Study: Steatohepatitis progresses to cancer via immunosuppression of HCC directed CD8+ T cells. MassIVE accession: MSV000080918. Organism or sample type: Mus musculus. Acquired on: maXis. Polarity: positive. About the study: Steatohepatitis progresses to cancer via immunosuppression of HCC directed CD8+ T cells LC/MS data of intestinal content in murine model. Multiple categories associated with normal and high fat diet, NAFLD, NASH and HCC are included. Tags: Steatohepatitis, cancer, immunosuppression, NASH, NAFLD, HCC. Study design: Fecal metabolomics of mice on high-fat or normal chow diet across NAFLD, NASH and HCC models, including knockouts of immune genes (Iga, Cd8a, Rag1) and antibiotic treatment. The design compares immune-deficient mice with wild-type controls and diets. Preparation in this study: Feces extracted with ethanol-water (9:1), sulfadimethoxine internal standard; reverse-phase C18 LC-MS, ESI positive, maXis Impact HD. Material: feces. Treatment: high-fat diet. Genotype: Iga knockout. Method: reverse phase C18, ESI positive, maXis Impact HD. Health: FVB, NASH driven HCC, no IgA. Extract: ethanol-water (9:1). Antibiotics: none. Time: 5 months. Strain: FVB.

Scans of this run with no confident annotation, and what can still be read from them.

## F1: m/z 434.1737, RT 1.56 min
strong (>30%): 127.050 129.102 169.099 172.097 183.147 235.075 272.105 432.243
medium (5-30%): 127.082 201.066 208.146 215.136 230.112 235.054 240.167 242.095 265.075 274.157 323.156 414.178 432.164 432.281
Candidate ion formulas, none certain: C17H28N3O10+, score 0.18. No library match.

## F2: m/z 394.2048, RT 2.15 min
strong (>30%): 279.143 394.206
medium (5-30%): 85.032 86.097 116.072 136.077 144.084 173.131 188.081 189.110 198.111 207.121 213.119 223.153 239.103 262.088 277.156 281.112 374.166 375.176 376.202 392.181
By mass alone: 86.097 C5H12N+. No formula scored well. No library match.

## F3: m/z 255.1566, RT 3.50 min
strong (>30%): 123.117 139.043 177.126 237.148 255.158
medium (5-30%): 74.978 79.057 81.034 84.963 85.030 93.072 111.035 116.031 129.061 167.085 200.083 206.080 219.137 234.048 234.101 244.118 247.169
Tentative composition C14H23O4+. This scan alone may not settle the call.

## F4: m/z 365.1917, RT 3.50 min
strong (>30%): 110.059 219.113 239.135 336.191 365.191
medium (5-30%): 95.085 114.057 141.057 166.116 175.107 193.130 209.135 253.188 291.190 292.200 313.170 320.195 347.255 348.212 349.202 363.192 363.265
Neutral losses: C2H2O3 to 291.190. By mass alone: 95.085 C7H11+. No formula scored well. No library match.

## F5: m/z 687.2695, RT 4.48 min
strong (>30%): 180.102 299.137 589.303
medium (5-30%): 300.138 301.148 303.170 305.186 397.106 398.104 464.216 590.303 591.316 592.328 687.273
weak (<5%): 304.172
No formula scored well. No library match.

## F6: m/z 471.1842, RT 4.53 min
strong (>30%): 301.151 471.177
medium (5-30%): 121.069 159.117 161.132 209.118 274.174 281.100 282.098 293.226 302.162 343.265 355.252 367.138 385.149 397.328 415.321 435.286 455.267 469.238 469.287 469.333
By mass alone: 161.132 C12H17+, 159.117 C12H15+. No formula scored well. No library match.

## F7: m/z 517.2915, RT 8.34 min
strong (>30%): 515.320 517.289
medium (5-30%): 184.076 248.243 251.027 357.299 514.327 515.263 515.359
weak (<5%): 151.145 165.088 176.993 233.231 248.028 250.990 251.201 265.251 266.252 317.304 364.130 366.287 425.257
Tentative composition C24H47NaO8P+. This scan alone may not settle the call.

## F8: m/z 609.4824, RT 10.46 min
strong (>30%): 327.226 [C20H32NaO2+]
medium (5-30%): 328.231
Tentative composition C38H66NaO4+. Estimated probability 0.59.
Chance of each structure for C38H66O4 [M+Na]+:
  CCCCCC=CCC=CCC=CCC=CCCCC(=O)OC(CCCCCCCCC)CCCCCCCC(=O)O: 7%
  CCCCCC=CCC=CCC=CCC=CCCCC(=O)OC(CCCCCCC)CCCCCCCCCC(=O)O: 5%
  12-hydroxy stearic acid-C20:4, CCCCCC=CCC=CCC=CCC=CCCCC(=O)OC(CCCCCC)CCCCCCCCCCC(=O)O: 5%
  CCCCCC=CCC=CCC=CCC=CCCCC(=O)OC(CCCCCCCCCCC)CCCCCC(=O)O: 4%
  CCCCCC=CCC=CCC=CCC=CCCCC(=O)OC(CCCCCCCC)CCCCCCCCC(=O)O: 4%
  not listed: 75%

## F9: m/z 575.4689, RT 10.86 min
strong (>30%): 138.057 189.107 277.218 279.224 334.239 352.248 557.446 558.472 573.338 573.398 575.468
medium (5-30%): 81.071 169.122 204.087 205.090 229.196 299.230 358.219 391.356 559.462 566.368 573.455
Tentative composition C36H63O5+. This scan alone may not settle the call. Some main peaks are unassigned, so the spectrum may be mixed.

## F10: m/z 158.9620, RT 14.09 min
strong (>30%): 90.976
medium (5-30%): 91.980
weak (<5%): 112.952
Probably not a sample metabolite as such: salt cluster ion, C2H2O4Na3+. This scan alone may not settle the call. Estimated probability 0.89.

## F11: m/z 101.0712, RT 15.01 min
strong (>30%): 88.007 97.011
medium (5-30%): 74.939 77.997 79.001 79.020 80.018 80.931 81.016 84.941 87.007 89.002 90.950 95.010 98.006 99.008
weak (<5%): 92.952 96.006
Tentative composition C4H9N2O+. This scan alone may not settle the call. Some main peaks are unassigned, so the spectrum may be mixed.
